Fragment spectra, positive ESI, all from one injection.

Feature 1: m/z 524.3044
1) 105.072 = 62
2) 108.092 = 55
3) 133.100 = 70 C10H13+
4) 137.041 = 41 C8H9S+
5) 139.058 = 66 C8H11S+
6) 140.050 = 47 C10H6N+
7) 145.101 = 68 C11H13+
8) 152.055 = 67 C4H10NO5+
9) 159.117 = 66 C12H15+
10) 274.162 = 45 C17H24NS+
11) 278.158 = 67
12) 328.206 = 47
13) 346.218 = 110 C21H32NOS+
14) 378.247 = 999 C22H36NO2S+
15) 379.247 = 227
16) 380.244 = 108
17) 524.305 = 918 C28H46NO6S+ (precursor)
What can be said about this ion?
Ion formula probably C28H46NO6S+. Estimated probability 0.68. Retention time: 3.2 min.

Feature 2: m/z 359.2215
1) 105.069 = 112
2) 109.101 = 999 C8H13+
3) 110.105 = 89
4) 119.086 = 54 C9H11+
5) 127.112 = 87 C8H15O+
6) 128.062 = 64
7) 133.101 = 185 C10H13+
8) 143.085 = 138 C11H11+
9) 145.063 = 64
10) 146.072 = 134 C10H10O+•
11) 156.089 = 54
12) 161.096 = 230 C11H13O+
13) 163.111 = 66 C11H15O+
14) 174.068 = 70
15) 189.091 = 468 C12H13O2+
16) 190.096 = 55
17) 341.207 = 128
18) 359.224 = 284 C22H31O4+ (precursor)
Which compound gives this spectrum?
Ion C22H31O4+, likely [M+H]+ of C22H30O4; structure open. Estimated probability 0.83. Retention time: 3.4 min.
Chance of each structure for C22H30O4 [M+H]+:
CC(C=CC=C(C)C(=O)CC12OC1(C)CC(O)CC2(C)C)=CC=CC=O (in silico) 11%
not listed 89%

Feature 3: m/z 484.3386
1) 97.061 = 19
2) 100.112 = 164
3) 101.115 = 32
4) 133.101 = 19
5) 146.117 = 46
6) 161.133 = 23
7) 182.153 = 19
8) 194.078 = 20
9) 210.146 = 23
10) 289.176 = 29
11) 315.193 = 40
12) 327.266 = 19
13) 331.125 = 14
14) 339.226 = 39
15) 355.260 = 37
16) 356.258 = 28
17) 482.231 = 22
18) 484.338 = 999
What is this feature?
Fragments with one fitting formula: 161.133 C12H17+, 133.101 C10H13+, 100.112 C6H14N+. Ranked ion formulas (unconfirmed): C25H46N3O6+, score 0.12. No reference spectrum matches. Retention time: 3.0 min.

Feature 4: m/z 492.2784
1) 93.070 = 19 C7H9+
2) 99.044 = 20 C5H7O2+
3) 105.069 = 23 C8H9+
4) 117.072 = 22
5) 131.084 = 24
6) 140.053 = 26 C7H10NS+
7) 145.100 = 29 C11H13+
8) 148.113 = 20 C10H14N+
9) 152.053 = 29 C8H10NS+
10) 159.118 = 21 C12H15+
11) 166.069 = 44 C9H12NS+
12) 181.091 = 30
13) 260.146 = 34 C16H22NS+
14) 328.211 = 55
15) 346.220 = 421 C21H32NOS+
16) 347.222 = 122
17) 348.218 = 41
18) 492.279 = 999 C27H42NO5S+ (precursor)
What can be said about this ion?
Ion formula probably C27H42NO5S+. Estimated probability 0.81. Retention time: 3.2 min.

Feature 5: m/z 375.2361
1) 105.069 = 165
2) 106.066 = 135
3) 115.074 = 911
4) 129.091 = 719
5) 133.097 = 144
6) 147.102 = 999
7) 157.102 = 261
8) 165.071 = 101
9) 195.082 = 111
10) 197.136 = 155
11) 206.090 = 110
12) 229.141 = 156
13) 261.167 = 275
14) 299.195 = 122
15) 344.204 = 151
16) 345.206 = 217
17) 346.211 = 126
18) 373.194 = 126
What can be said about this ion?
Fragments with one fitting formula: 157.102 C12H13+, 133.097 C5H13N2O2+, 106.066 C7H8N+. No confident formula. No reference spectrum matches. Retention time: 3.6 min.

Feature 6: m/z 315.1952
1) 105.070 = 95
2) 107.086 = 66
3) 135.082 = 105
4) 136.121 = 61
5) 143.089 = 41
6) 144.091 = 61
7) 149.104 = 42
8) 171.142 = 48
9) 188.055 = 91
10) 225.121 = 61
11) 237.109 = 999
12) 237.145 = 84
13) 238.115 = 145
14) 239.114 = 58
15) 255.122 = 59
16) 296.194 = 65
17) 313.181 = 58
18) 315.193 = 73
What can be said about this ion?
Ion formula C20H27O3+; adduct and structure open. This scan alone may not settle the call. Much of the strong signal is not assigned to this ion. Retention time: 3.2 min.

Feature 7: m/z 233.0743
1) 107.048 = 41
2) 155.072 = 63
3) 172.096 = 40
4) 173.029 = 200 C10H7NS+•
5) 186.038 = 81 C11H8NS+ loss of CH5NO
6) 188.052 = 999 C11H10NS+ loss of CH3NO
7) 189.056 = 161
8) 205.080 = 84 C11H13N2S+ loss of CO
Annotation?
Tentatively N-[2-phenyl-1-(1,3-thiazol-2-yl)ethyl]formamide, O=CNC(Cc1ccccc1)c1nccs1 (C12H12N2OS, [M+H]+). Likely class: Benzene and substituted derivatives. Estimated probability 0.63. Retention time: 2.9 min.
Chance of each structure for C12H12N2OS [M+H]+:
N-[2-phenyl-1-(1,3-thiazol-2-yl)ethyl]formamide, O=CNC(Cc1ccccc1)c1nccs1 63%
not listed 37%

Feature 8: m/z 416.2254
1) 105.068 = 32
2) 109.102 = 55 C8H13+
3) 119.084 = 34
4) 123.080 = 23 C8H11O+
5) 125.059 = 53 C7H9O2+
6) 128.052 = 26 C6H10NS+
7) 129.069 = 27 C10H9+
8) 131.087 = 30
9) 145.102 = 139 C11H13+
10) 146.107 = 30
11) 153.053 = 21
12) 155.071 = 25 C8H11O3+
13) 159.115 = 29
14) 208.117 = 22 C12H18NS+
15) 317.125 = 22
16) 347.167 = 71 C20H27O3S+ loss of C4H7N
17) 348.170 = 29
18) 416.226 = 999 C24H34NO3S+ (precursor)
Best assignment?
Ion formula probably C24H34NO3S+. Estimated probability 0.60. Retention time: 3.6 min.
Chance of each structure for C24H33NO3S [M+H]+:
CC(=O)OC1CCC2(C)C(=CCC3C2CCC2(C)C3CC(N=C=S)C2C(C)=O)C1 43%
CC(=O)C1CCC2C3CC=C4CC(OC(=O)CSC#N)CCC4(C)C3CCC12C 6%
not listed 51%

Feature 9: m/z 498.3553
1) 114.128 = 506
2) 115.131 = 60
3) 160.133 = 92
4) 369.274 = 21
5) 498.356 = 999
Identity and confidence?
Fragments with one fitting formula: 114.128 C7H16N+. Ranked ion formulas (unconfirmed): C26H48N3O6+, score 0.11. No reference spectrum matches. Retention time: 3.0 min.

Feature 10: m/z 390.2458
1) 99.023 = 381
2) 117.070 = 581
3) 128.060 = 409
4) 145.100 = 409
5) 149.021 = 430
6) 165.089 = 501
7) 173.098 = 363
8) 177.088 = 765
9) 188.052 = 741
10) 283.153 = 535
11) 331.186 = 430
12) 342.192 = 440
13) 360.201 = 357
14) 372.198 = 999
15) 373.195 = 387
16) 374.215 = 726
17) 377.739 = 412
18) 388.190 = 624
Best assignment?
Ion formula probably C23H36NO2S+. This scan alone may not settle the call. Retention time: 3.1 min.

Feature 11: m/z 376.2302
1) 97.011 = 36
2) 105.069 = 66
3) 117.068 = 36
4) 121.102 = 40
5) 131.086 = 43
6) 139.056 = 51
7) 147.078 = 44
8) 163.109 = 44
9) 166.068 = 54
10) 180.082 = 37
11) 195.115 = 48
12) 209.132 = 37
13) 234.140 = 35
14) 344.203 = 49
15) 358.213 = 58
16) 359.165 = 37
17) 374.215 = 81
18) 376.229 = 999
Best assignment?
Ion formula probably C22H34NO2S+. This scan alone may not settle the call. Retention time: 3.4 min.

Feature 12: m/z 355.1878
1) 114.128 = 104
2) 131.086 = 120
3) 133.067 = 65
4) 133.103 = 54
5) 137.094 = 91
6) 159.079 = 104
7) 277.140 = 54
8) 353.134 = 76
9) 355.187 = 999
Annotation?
Ion formula probably C20H28NaO4+. This scan alone may not settle the call. Retention time: 3.2 min.

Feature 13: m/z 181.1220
1) 101.005 = 39
2) 105.069 = 63 C8H9+ loss of C3H8O2
3) 107.087 = 95 C8H11+ loss of C3H6O2
4) 111.082 = 45
5) 119.086 = 65 C9H11+ loss of C2H6O2
6) 120.093 = 55 C9H12+•
7) 121.066 = 49
8) 121.101 = 128 C9H13+ loss of C2H4O2
9) 122.107 = 43
10) 125.060 = 39 C7H9O2+ loss of C4H8
11) 130.084 = 43
12) 135.116 = 247 C10H15+ loss of CH2O2
13) 139.073 = 42
14) 145.100 = 88 C11H13+ loss of 2 H2O
15) 153.124 = 42
16) 162.978 = 39
17) 163.111 = 196 C11H15O+ loss of H2O
18) 181.122 = 999 C11H17O2+ (precursor)
Best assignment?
Likely Dihydroactinidiolide, CC1(C)CCCC2(C)OC(=O)C=C12 (C11H16O2, [M+H]+). Estimated probability 0.80. Retention time: 3.2 min.
Chance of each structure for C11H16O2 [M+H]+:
Dihydroactinidiolide, CC1(C)CCCC2(C)OC(=O)C=C12 80%
not listed 20%

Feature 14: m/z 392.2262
1) 97.010 = 50 C5H5S+
2) 99.027 = 22 C5H7S+
3) 105.069 = 40 C8H9+
4) 119.085 = 28 C9H11+
5) 140.053 = 37 C7H10NS+
6) 141.038 = 24 C7H9OS+
7) 143.085 = 22 C11H11+
8) 161.096 = 25 C11H13O+
9) 224.110 = 39 C12H18NOS+
10) 342.187 = 62 C21H28NOS+ loss of CH6O2
11) 358.219 = 20
12) 360.200 = 39 C21H30NO2S+ loss of CH4O
13) 374.215 = 148 C22H32NO2S+ loss of H2O
14) 375.217 = 40
15) 376.230 = 235
16) 377.233 = 40
17) 390.209 = 114
18) 392.226 = 999 C22H34NO3S+ (precursor)
Best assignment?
Ion formula probably C22H34NO3S+. Estimated probability 0.56. Retention time: 3.0 min.

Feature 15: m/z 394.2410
1) 91.054 = 42 C7H7+
2) 97.010 = 68 C5H5S+
3) 134.095 = 55
4) 140.052 = 77 C7H10NS+
5) 145.100 = 45 C11H13+
6) 152.053 = 40 C8H10NS+
7) 290.156 = 52 C17H24NOS+
8) 342.187 = 71 C21H28NOS+ loss of CH8O2
9) 344.200 = 55
10) 358.220 = 267 C22H32NOS+ loss of 2 H2O
11) 359.222 = 76
12) 374.214 = 167
13) 375.218 = 53
14) 376.230 = 999 C22H34NO2S+ loss of H2O
15) 377.233 = 246
16) 378.229 = 58
17) 394.241 = 535 C22H36NO3S+ (precursor)
What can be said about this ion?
Ion formula probably C22H36NO3S+. This scan alone may not settle the call. Estimated probability 0.82. Retention time: 2.9 min.

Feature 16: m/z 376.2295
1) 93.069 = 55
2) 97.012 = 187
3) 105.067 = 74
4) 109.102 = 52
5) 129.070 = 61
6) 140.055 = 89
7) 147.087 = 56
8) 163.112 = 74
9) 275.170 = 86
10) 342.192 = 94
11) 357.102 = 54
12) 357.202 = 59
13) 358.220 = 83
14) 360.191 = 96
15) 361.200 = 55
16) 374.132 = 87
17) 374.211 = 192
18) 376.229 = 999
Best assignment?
Precursor loses H2O to 358.220. Fragments with one fitting formula: 163.112 C11H15O+, 129.070 C10H9+, 93.069 C7H9+. No confident formula. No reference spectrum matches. Retention time: 2.8 min.

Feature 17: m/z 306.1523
1) 99.026 = 58 C5H7S+
2) 107.051 = 80
3) 117.070 = 87 C9H9+
4) 127.073 = 92
5) 129.069 = 82 C10H9+
6) 135.117 = 60 C10H15+
7) 145.101 = 102 C11H13+
8) 147.081 = 92 C10H11O+
9) 153.052 = 134
10) 173.096 = 139 C12H13O+
11) 193.088 = 73
12) 197.117 = 63
13) 231.114 = 84
14) 245.149 = 86
15) 288.140 = 999 C17H22NOS+ loss of H2O
16) 289.141 = 119
17) 290.149 = 61
18) 306.153 = 479 C17H24NO2S+ (precursor)
Which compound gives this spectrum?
Ion C17H24NO2S+, likely [M+H]+ of C17H23NO2S; structure open. This scan alone may not settle the call. Estimated probability 0.80. Retention time: 2.8 min.

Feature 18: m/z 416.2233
1) 109.102 = 88 C8H13+
2) 119.083 = 53
3) 125.061 = 49
4) 130.078 = 72 C10H10+•
5) 143.085 = 100 C11H11+
6) 147.082 = 76
7) 169.098 = 103
8) 177.090 = 53 C9H14NaO2+
9) 201.112 = 70 C11H16NNaO+•
10) 413.177 = 74
11) 414.200 = 75
12) 416.223 = 999 C22H35NNaO3S+ (precursor)
What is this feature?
Ion formula probably C22H35NNaO3S+. Another ion of the same compound would help confirm this. Estimated probability 0.80. Retention time: 2.9 min.

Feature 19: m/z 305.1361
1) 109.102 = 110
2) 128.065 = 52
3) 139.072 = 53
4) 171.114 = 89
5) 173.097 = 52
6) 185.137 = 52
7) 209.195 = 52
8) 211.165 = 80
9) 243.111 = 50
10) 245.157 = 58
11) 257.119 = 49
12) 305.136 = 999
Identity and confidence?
Ion C15H22NaO5+, likely [M+Na]+ of C15H22O5; structure open. Retention time: 3.2 min.

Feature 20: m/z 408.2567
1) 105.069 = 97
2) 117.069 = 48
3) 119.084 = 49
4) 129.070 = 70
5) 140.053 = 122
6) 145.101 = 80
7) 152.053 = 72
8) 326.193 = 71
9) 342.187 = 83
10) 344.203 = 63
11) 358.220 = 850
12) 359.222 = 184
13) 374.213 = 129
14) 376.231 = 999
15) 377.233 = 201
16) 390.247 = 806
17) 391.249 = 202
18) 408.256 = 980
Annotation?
Precursor loses H2O to 390.247, CH4O to 376.231. Ranked ion formulas (unconfirmed): C23H38NO3S+, score 0.83. Assuming C23H38NO3S+: peaks explained: 390.247 C23H36NO2S+, 376.231 C22H34NO2S+, 374.213 C22H32NO2S+, 358.220 C22H32NOS+, 344.203 C21H30NOS+, 342.187 C21H28NOS+, 326.193 C21H28NS+, 152.053 C8H10NS+, 145.101 C11H13+, 140.053 C7H10NS+, 129.070 C10H9+, 117.069 C9H9+, 105.069 C8H9+. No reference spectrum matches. Retention time: 3.0 min.

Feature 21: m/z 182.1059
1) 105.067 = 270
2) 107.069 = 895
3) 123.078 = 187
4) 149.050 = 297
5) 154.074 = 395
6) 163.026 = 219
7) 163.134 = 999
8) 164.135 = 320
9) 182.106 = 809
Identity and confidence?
Precursor loses C2H4 to 154.074. No confident formula. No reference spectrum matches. Retention time: 2.8 min.

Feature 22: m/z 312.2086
1) 105.071 = 262 C8H9+
2) 110.096 = 157 C7H12N+
3) 119.083 = 98
4) 124.112 = 141 C8H14N+
5) 125.120 = 150
6) 133.100 = 187 C10H13+
7) 136.114 = 105
8) 138.127 = 112 C9H16N+
9) 150.127 = 292 C10H16N+
10) 156.137 = 96 C9H18NO+
11) 164.142 = 151 C11H18N+
12) 165.152 = 126
13) 204.173 = 151 C14H22N+
14) 276.230 = 98
15) 294.198 = 999 C18H29ClN+ loss of H2O
16) 295.201 = 243
17) 296.195 = 270
18) 312.208 = 826 C18H31ClNO+ (precursor)
What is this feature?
Ion formula probably C18H31ClNO+. Estimated probability 0.59. Retention time: 3.3 min.

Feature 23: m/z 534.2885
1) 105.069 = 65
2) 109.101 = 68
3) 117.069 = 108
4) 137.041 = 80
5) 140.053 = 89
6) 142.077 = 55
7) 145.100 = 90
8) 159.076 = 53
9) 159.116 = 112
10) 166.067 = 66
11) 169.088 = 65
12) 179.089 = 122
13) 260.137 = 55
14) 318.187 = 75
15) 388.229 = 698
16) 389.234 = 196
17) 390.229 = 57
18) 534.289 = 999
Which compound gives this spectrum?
Precursor loses C6H10O4 to 388.229. Fragments with one fitting formula: 159.116 C12H15+, 109.101 C8H13+. No confident formula. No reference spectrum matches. Retention time: 3.2 min.

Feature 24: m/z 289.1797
1) 105.070 = 132 C8H9+
2) 109.064 = 156 C7H9O+
3) 119.085 = 111 C9H11+
4) 123.081 = 90 C8H11O+
5) 133.066 = 99
6) 143.083 = 92
7) 145.102 = 118 C11H13+
8) 151.075 = 96 C9H11O2+
9) 159.080 = 92 C11H11O+
10) 161.097 = 112 C11H13O+
11) 173.096 = 161 C12H13O+
12) 189.090 = 110 C12H13O2+
13) 191.107 = 113 C12H15O2+ loss of C6H10O
14) 215.106 = 176 C14H15O2+ loss of C4H10O
15) 229.159 = 96 C16H21O+ loss of C2H4O2
16) 233.115 = 540
17) 271.167 = 261
18) 289.179 = 999 C18H25O3+ (precursor)
Best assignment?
Ion formula C18H25O3+; adduct and structure open. Estimated probability 1.00. Retention time: 3.0 min.

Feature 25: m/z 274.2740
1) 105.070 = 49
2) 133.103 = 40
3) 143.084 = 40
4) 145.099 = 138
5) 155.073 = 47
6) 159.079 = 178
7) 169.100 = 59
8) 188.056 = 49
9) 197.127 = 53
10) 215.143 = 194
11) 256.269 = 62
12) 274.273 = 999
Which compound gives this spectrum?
Ion formula C16H36NO2+; adduct and structure open. This scan alone may not settle the call. Retention time: 3.3 min.

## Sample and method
Sample origin: Cyanobacteria
Acquired on: maXis
Dataset: Cyanobacteria Plate 32 33 34
Tags: cyanobacterial extracts
Accession: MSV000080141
